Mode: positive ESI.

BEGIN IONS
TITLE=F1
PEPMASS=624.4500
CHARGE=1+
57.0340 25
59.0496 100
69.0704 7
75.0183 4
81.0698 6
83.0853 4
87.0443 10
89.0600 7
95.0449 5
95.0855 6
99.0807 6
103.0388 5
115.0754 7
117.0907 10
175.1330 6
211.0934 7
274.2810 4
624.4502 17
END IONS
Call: Fragments with one fitting formula: 117.0907 C6H13O2+, 115.0754 C6H11O2+, 99.0807 C6H11O+, 95.0855 C7H11+, 89.0600 C4H9O2+, 87.0443 C4H7O2+, 81.0698 C6H9+, 69.0704 C5H9+, 59.0496 C3H7O+, 57.0340 C3H5O+. It comes off at 548 s.

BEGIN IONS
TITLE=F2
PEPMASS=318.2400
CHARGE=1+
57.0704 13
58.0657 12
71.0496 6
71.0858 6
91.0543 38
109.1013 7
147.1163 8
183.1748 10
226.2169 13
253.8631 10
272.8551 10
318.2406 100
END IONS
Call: Fragments with one fitting formula: 109.1013 C8H13+, 91.0543 C7H7+, 71.0858 C5H11+, 71.0496 C4H7O+, 58.0657 C3H8N+, 57.0704 C4H9+. It comes off at 550 s.

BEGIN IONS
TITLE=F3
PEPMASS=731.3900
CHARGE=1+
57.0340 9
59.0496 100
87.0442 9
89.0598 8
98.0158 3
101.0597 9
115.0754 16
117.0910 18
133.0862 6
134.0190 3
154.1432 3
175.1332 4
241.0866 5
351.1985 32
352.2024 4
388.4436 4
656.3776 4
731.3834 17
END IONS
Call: Fragments with one fitting formula: 133.0862 C6H13O3+, 117.0910 C6H13O2+, 115.0754 C6H11O2+, 101.0597 C5H9O2+, 89.0598 C4H9O2+, 87.0442 C4H7O2+, 59.0496 C3H7O+, 57.0340 C3H5O+. Formula candidates: C42H55N2O9+ (score 0.15, explains 86%). It comes off at 557 s.

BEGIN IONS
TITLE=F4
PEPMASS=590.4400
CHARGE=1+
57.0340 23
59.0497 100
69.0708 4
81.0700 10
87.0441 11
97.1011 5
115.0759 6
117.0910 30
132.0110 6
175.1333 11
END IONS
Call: Formula candidates: C35H60NO6+ (score 0.56, explains 88%). Assuming C35H60NO6+: assigned ions: 175.1333 C9H19O3+, 117.0910 C6H13O2+, 115.0759 C6H11O2+, 97.1011 C7H13+, 87.0441 C4H7O2+, 81.0700 C6H9+, 69.0708 C5H9+, 59.0497 C3H7O+, 57.0340 C3H5O+. It comes off at 561 s.

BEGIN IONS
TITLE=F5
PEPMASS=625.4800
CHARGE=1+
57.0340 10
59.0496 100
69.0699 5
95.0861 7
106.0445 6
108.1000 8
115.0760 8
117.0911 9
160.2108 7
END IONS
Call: Fragments with one fitting formula: 117.0911 C6H13O2+, 115.0760 C6H11O2+, 95.0861 C7H11+, 69.0699 C5H9+, 59.0496 C3H7O+, 57.0340 C3H5O+. Formula candidates: C40H65O5+ (score 0.13, explains 75%). It comes off at 567 s.

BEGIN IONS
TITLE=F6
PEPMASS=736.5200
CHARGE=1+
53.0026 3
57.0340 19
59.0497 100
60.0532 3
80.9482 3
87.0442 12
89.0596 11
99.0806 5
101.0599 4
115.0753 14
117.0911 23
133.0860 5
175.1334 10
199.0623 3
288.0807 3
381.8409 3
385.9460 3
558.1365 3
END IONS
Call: Formula candidates: C38H74NO12+ (score 0.53, explains 79%). Assuming C38H74NO12+: fragment formulas: 175.1334 C9H19O3+, 133.0860 C6H13O3+, 117.0911 C6H13O2+, 115.0753 C6H11O2+, 99.0806 C6H11O+, 89.0596 C4H9O2+, 87.0442 C4H7O2+, 59.0497 C3H7O+, 57.0340 C3H5O+. It comes off at 578 s.

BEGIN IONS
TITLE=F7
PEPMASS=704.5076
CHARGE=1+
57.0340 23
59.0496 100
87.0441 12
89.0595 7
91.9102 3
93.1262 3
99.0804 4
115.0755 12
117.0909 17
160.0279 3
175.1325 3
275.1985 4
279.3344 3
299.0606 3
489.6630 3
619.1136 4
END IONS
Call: Fragments with one fitting formula: 117.0909 C6H13O2+, 115.0755 C6H11O2+, 89.0595 C4H9O2+, 87.0441 C4H7O2+, 59.0496 C3H7O+, 57.0340 C3H5O+. Formula candidates: C39H71NNaO8+ (score 0.18, explains 81%). It comes off at 579 s.

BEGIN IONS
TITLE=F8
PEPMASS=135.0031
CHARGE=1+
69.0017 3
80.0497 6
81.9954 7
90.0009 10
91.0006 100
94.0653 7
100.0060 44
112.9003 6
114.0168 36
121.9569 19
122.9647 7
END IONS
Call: No annotation. It comes off at 636 s.

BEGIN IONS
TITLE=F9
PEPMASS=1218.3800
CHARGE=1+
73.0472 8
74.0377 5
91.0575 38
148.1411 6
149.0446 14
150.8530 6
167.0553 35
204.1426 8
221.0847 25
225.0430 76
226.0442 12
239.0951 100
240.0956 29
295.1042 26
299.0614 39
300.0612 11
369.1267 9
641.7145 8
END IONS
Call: Likely siloxane background ion. Confidence 0.95. It comes off at 650 s.

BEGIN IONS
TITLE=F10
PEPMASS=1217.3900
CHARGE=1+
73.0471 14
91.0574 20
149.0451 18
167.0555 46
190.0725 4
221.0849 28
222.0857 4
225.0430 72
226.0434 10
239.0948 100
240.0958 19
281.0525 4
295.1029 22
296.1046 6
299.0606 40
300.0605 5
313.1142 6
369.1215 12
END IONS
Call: Likely siloxane background ion. Confidence 0.95. It comes off at 695 s.

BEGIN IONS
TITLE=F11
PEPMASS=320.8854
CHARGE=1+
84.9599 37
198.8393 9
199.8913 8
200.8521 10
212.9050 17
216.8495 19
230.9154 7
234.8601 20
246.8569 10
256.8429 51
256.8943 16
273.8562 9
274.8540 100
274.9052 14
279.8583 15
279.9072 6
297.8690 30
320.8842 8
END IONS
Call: Likely inorganic or metal-containing ion. Confidence 0.80. It comes off at 712 s.

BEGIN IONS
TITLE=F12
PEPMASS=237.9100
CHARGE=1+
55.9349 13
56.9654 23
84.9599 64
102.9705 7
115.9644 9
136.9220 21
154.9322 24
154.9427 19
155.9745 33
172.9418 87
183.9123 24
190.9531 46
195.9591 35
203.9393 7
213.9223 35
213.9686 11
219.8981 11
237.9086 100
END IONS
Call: Likely inorganic or metal-containing ion. Confidence 0.80. It comes off at 739 s.

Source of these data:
Organism: Mus musculus
Instrument: Q Exactive
Preparation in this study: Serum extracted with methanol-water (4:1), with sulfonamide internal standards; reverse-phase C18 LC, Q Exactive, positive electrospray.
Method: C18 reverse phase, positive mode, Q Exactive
Treatment: sleep deprivation
Strain: C57BL/6N
Material: serum
Extract: methanol-water (4:1)
Data set: ONR Primary - plasma
Keywords: sleep, GNPS, plasma, metabolomics
Repository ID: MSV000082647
